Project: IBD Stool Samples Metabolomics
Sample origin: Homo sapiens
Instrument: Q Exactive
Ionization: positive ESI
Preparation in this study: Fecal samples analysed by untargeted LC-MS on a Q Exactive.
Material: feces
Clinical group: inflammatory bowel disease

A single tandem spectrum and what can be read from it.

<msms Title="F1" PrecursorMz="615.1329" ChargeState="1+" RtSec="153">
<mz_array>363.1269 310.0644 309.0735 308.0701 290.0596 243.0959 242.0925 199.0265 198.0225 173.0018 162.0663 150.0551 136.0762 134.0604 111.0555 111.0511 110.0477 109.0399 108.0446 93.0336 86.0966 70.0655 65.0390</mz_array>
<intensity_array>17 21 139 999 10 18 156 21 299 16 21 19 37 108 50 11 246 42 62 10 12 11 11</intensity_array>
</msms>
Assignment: Composition C26H27N6O8S2+; not identified further. This ion alone may not settle the call.
